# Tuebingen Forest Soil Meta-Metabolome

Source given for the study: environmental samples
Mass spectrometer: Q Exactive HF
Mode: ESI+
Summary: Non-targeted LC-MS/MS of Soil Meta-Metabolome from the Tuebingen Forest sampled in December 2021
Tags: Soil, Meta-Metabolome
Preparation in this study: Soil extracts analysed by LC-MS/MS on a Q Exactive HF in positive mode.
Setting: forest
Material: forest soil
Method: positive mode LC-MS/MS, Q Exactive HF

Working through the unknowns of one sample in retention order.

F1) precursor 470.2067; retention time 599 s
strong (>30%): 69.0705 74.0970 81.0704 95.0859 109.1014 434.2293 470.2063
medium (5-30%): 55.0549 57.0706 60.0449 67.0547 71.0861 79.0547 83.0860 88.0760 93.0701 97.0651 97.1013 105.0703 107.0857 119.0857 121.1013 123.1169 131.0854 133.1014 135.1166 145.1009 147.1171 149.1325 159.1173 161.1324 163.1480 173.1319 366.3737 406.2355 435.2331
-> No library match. Formula: undetermined. Fragments with one fitting formula: 163.1480 C12H19+, 161.1324 C12H17+, 149.1325 C11H17+, 119.0857 C9H11+, 109.1014 C8H13+, 107.0857 C8H11+, 105.0703 C8H9+, 97.1013 C7H13+, 97.0651 C6H9O+, 95.0859 C7H11+, 93.0701 C7H9+, 88.0760 C4H10NO+, 83.0860 C6H11+, 81.0704 C6H9+, 79.0547 C6H7+, 67.0547 C5H7+.

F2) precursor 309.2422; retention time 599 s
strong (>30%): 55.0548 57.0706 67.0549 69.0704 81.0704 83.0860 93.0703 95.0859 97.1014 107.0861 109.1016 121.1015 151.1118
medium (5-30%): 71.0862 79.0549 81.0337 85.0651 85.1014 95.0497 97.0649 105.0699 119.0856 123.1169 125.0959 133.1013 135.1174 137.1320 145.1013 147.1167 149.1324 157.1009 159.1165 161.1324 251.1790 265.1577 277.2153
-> Tentatively the lipid FA 18:3;O methyl ester (C19H32O3, [M+H]+). Estimated probability 0.62.
Peaks:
- m/z 55.0548 C4H7+
- m/z 57.0706 C4H9+
- m/z 67.0549 C5H7+
- m/z 69.0704 C5H9+
- m/z 71.0862 C5H11+
- m/z 79.0549 C6H7+
- m/z 81.0337 C5H5O+
- m/z 81.0704 C6H9+
- m/z 83.0860 C6H11+
- m/z 85.0651 C5H9O+
- m/z 85.1014 C6H13+
- m/z 93.0703 C7H9+
- m/z 95.0497 C6H7O+
- m/z 95.0859 C7H11+
- m/z 97.0649 C6H9O+
- m/z 97.1014 C7H13+
- m/z 105.0699 C8H9+
- m/z 107.0861 C8H11+
- m/z 109.1016 C8H13+
- m/z 119.0856 C9H11+
- m/z 125.0959 C8H13O+
- m/z 137.1320 C10H17+
- m/z 149.1324 C11H17+
- m/z 151.1118 C10H15O+
- m/z 157.1009 C12H13+
- m/z 161.1324 C12H17+

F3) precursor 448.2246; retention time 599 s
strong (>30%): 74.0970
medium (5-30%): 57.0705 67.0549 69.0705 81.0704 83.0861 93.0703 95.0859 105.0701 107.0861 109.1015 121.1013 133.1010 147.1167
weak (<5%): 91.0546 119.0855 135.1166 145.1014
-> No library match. Formula: undetermined. Fragments with one fitting formula: 109.1015 C8H13+, 107.0861 C8H11+, 105.0701 C8H9+, 95.0859 C7H11+, 93.0703 C7H9+, 83.0861 C6H11+, 81.0704 C6H9+.

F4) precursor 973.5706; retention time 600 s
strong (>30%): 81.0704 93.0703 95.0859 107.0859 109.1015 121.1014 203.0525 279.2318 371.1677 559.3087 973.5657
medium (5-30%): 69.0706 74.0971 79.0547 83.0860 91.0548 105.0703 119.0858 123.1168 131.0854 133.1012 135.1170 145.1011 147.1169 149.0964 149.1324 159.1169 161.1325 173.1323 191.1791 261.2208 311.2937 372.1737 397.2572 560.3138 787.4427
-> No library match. Formula: undetermined. Fragments with one fitting formula: 173.1323 C13H17+, 161.1325 C12H17+, 149.1324 C11H17+, 149.0964 C10H13O+, 119.0858 C9H11+, 109.1015 C8H13+, 107.0859 C8H11+, 105.0703 C8H9+, 95.0859 C7H11+, 93.0703 C7H9+, 91.0548 C7H7+, 83.0860 C6H11+, 81.0704 C6H9+, 79.0547 C6H7+. Possible markers: 91.0548 (benzyl or tropylium).

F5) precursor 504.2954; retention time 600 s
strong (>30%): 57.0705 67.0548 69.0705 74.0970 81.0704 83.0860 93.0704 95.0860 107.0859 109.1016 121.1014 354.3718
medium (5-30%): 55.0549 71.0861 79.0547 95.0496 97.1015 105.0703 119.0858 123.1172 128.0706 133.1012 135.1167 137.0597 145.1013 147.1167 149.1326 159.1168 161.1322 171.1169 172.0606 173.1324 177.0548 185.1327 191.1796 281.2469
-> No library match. Formula: undetermined. Fragments with one fitting formula: 173.1324 C13H17+, 172.0606 C7H10NO4+, 171.1169 C13H15+, 161.1322 C12H17+, 149.1326 C11H17+, 137.0597 C8H9O2+, 128.0706 C6H10NO2+, 119.0858 C9H11+, 109.1016 C8H13+, 107.0859 C8H11+, 105.0703 C8H9+, 97.1015 C7H13+, 95.0860 C7H11+, 95.0496 C6H7O+, 93.0704 C7H9+, 83.0860 C6H11+, 81.0704 C6H9+, 79.0547 C6H7+.

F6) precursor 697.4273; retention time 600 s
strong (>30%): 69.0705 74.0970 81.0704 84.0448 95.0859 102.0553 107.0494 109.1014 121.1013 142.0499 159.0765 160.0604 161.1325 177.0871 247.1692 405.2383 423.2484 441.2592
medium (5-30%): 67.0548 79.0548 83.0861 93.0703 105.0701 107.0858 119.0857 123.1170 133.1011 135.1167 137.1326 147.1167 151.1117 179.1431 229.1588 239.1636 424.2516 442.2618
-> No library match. Formula: undetermined. Fragments with one fitting formula: 161.1325 C12H17+, 160.0604 C6H10NO4+, 159.0765 C6H11N2O3+, 151.1117 C10H15O+, 142.0499 C6H8NO3+, 137.1326 C10H17+, 119.0857 C9H11+, 109.1014 C8H13+, 107.0858 C8H11+, 107.0494 C7H7O+, 105.0701 C8H9+, 102.0553 C4H8NO2+, 95.0859 C7H11+, 93.0703 C7H9+, 84.0448 C4H6NO+, 81.0704 C6H9+. Possible markers: 84.0448 (glutamate or glutamine fragment).

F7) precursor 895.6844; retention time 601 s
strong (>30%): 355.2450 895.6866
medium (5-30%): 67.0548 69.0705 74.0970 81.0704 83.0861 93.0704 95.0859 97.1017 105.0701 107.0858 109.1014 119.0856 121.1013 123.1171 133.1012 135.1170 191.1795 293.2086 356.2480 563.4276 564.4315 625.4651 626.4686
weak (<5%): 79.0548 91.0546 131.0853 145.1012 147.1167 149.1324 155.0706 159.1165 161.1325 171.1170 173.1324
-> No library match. Formula: undetermined. Fragments with one fitting formula: 173.1324 C13H17+, 171.1170 C13H15+, 161.1325 C12H17+, 155.0706 C8H11O3+, 149.1324 C11H17+, 119.0856 C9H11+, 109.1014 C8H13+, 107.0858 C8H11+, 105.0701 C8H9+, 97.1017 C7H13+, 95.0859 C7H11+, 93.0704 C7H9+, 91.0546 C7H7+, 83.0861 C6H11+, 81.0704 C6H9+, 79.0548 C6H7+.

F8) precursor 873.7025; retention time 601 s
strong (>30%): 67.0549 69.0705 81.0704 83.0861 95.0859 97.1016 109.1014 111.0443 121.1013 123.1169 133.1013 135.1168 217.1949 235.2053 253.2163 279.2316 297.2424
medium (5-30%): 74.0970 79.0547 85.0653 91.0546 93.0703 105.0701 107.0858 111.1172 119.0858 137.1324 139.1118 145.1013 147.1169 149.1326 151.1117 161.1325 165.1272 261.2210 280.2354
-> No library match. Formula: undetermined. Fragments with one fitting formula: 165.1272 C11H17O+, 161.1325 C12H17+, 151.1117 C10H15O+, 149.1326 C11H17+, 139.1118 C9H15O+, 137.1324 C10H17+, 119.0858 C9H11+, 111.1172 C8H15+, 111.0443 C6H7O2+, 109.1014 C8H13+, 107.0858 C8H11+, 105.0701 C8H9+, 97.1016 C7H13+, 95.0859 C7H11+, 93.0703 C7H9+, 91.0546 C7H7+, 85.0653 C5H9O+, 83.0861 C6H11+, 81.0704 C6H9+, 79.0547 C6H7+.

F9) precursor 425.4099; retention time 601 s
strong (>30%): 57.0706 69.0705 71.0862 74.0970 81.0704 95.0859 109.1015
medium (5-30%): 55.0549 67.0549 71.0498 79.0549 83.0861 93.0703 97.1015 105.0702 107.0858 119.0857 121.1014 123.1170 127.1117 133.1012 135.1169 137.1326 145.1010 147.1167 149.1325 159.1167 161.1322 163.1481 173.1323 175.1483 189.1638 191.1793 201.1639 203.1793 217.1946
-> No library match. Formula: undetermined. Fragments with one fitting formula: 173.1323 C13H17+, 163.1481 C12H19+, 161.1322 C12H17+, 149.1325 C11H17+, 137.1326 C10H17+, 127.1117 C8H15O+, 119.0857 C9H11+, 109.1015 C8H13+, 107.0858 C8H11+, 105.0702 C8H9+, 97.1015 C7H13+, 95.0859 C7H11+, 93.0703 C7H9+.

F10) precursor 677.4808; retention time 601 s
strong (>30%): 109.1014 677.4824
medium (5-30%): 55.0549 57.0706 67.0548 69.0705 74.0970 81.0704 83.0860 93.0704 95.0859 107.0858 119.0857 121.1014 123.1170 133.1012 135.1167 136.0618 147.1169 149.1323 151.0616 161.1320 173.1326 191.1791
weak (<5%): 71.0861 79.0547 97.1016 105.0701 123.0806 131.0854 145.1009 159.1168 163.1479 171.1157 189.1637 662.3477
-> C34H70NaO11+; most likely C34H70O11 as [M+Na]+. No structure assigned. This ion alone may not settle the call. Estimated probability 0.77.
Peaks:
- m/z 55.0549 C4H7+
- m/z 57.0706 C4H9+
- m/z 67.0548 C5H7+
- m/z 69.0705 C5H9+
- m/z 71.0861 C5H11+
- m/z 79.0547 C6H7+
- m/z 81.0704 C6H9+
- m/z 83.0860 C6H11+
- m/z 93.0704 C7H9+
- m/z 95.0859 C7H11+
- m/z 97.1016 C7H13+
- m/z 105.0701 C8H9+
- m/z 107.0858 C8H11+
- m/z 109.1014 C8H13+
- m/z 119.0857 C9H11+
- m/z 123.0806 C8H11O+
- m/z 149.1323 C11H17+
- m/z 161.1320 C12H17+
- m/z 163.1479 C12H19+
- m/z 173.1326 C13H17+
- m/z 189.1637 C14H21+
- m/z 191.1791 C14H23+
- m/z 677.4824 C34H70NaO11+ (precursor)

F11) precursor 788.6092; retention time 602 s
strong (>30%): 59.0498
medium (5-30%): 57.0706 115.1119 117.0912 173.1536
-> C40H86NO13+; most likely C40H82O13 as [M+NH4]+. No structure assigned. Likely class: Organooxygen compounds. Estimated probability 0.88.
Peaks:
- m/z 57.0706 C4H9+
- m/z 59.0498 C3H7O+
- m/z 115.1119 C7H15O+
- m/z 117.0912 C6H13O2+
- m/z 173.1536 C10H21O2+
Chance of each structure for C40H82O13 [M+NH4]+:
- CCCCOCC(C)OCC(C)OCC(C)OCC(C)OCC(C)OCC(C)OCC(C)OCC(C)OCC(C)OCC(C)OCC(C)OCC(C)O 0.40
- CCCCOC(C)COC(C)COC(C)COC(C)COC(C)COC(C)COC(C)COC(C)COC(C)COC(C)COC(C)COC(C)CO 0.26
- other 0.34

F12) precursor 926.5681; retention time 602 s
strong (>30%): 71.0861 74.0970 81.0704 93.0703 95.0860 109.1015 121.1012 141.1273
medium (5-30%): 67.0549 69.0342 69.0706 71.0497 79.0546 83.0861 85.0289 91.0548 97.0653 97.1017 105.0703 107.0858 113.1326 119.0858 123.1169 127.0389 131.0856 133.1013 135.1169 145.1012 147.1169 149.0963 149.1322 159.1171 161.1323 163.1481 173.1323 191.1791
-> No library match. Formula: undetermined. Fragments with one fitting formula: 173.1323 C13H17+, 163.1481 C12H19+, 161.1323 C12H17+, 149.1322 C11H17+, 149.0963 C10H13O+, 141.1273 C9H17O+, 127.0389 C6H7O3+, 119.0858 C9H11+, 113.1326 C8H17+, 109.1015 C8H13+, 107.0858 C8H11+, 105.0703 C8H9+, 97.1017 C7H13+, 97.0653 C6H9O+, 95.0860 C7H11+, 93.0703 C7H9+, 91.0548 C7H7+, 85.0289 C4H5O2+, 79.0546 C6H7+.

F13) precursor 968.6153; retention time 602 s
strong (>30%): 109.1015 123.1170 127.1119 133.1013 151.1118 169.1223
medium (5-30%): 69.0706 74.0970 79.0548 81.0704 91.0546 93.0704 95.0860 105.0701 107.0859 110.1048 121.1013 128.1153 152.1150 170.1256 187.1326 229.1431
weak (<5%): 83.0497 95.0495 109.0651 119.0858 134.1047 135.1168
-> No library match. Formula: undetermined. Fragments with one fitting formula: 169.1223 C10H17O2+, 151.1118 C10H15O+, 127.1119 C8H15O+, 109.1015 C8H13+, 107.0859 C8H11+, 105.0701 C8H9+, 95.0860 C7H11+, 93.0704 C7H9+, 91.0546 C7H7+, 74.0970 C4H12N+.

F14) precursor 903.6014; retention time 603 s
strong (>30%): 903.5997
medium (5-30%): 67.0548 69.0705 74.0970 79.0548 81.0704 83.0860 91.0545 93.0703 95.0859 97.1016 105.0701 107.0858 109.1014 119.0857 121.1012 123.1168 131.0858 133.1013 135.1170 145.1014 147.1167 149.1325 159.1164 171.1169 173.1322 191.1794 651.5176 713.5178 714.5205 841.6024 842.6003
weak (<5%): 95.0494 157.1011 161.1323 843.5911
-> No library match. Formula: undetermined. Fragments with one fitting formula: 173.1322 C13H17+, 171.1169 C13H15+, 161.1323 C12H17+, 157.1011 C12H13+, 149.1325 C11H17+, 119.0857 C9H11+, 109.1014 C8H13+, 107.0858 C8H11+, 105.0701 C8H9+, 97.1016 C7H13+, 95.0859 C7H11+, 95.0494 C6H7O+, 93.0703 C7H9+, 91.0545 C7H7+, 83.0860 C6H11+, 81.0704 C6H9+, 79.0548 C6H7+, 74.0970 C4H12N+. Possible markers: 91.0545 (benzyl or tropylium).

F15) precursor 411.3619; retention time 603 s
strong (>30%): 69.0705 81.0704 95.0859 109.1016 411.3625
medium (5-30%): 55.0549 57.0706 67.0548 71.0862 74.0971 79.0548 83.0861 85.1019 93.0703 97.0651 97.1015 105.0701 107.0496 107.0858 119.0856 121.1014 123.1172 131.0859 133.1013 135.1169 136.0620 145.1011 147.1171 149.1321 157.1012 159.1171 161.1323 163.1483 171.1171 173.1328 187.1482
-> C29H47O+; most likely C29H46O as [M+H]+. No structure assigned. Likely class: Steroids and steroid derivatives. Estimated probability 0.78.
Peaks:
- m/z 55.0549 C4H7+
- m/z 57.0706 C4H9+
- m/z 67.0548 C5H7+
- m/z 69.0705 C5H9+
- m/z 71.0862 C5H11+
- m/z 79.0548 C6H7+
- m/z 81.0704 C6H9+
- m/z 83.0861 C6H11+
- m/z 85.1019 C6H13+
- m/z 93.0703 C7H9+
- m/z 95.0859 C7H11+
- m/z 97.0651 C6H9O+
- m/z 97.1015 C7H13+
- m/z 105.0701 C8H9+
- m/z 107.0496 C7H7O+
- m/z 107.0858 C8H11+
- m/z 109.1016 C8H13+
- m/z 119.0856 C9H11+
- m/z 149.1321 C11H17+
- m/z 157.1012 C12H13+
- m/z 161.1323 C12H17+
- m/z 163.1483 C12H19+
- m/z 171.1171 C13H15+
- m/z 173.1328 C13H17+
- m/z 187.1482 C14H19+
- m/z 411.3625 C29H47O+ (precursor)
Chance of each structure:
- Stigmasta-3,5-dien-7-one, CCC(CCC(C)C1CCC2C3C(=O)C=C4C=CCCC4(C)C3CCC12C)C(C)C as [M+H]+ 0.32
- CCC(CCC(C)C1CCC2C3C(=O)C=C4CC(O)CCC4(C)C3CCC12C)C(C)C as [M+H-H2O]+ 0.06
- Stigmasta-4,6-dien-3-one, CCC(CCC(C)C1CCC2C3C=CC4=CC(=O)CCC4(C)C3CCC12C)C(C)C as [M+H]+ 0.04
- other 0.58

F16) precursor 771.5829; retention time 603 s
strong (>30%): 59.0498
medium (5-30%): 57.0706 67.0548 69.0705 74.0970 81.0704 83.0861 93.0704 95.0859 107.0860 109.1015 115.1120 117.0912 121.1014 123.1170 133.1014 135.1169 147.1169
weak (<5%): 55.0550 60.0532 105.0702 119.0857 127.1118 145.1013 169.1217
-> Tentative composition C40H83O13+. This ion alone may not settle the call. Estimated probability 0.83.
Peaks:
- m/z 55.0550 C4H7+
- m/z 57.0706 C4H9+
- m/z 59.0498 C3H7O+
- m/z 67.0548 C5H7+
- m/z 69.0705 C5H9+
- m/z 81.0704 C6H9+
- m/z 83.0861 C6H11+
- m/z 93.0704 C7H9+
- m/z 95.0859 C7H11+
- m/z 105.0702 C8H9+
- m/z 107.0860 C8H11+
- m/z 109.1015 C8H13+
- m/z 115.1120 C7H15O+
- m/z 117.0912 C6H13O2+
- m/z 119.0857 C9H11+
- m/z 127.1118 C8H15O+
- m/z 169.1217 C10H17O2+
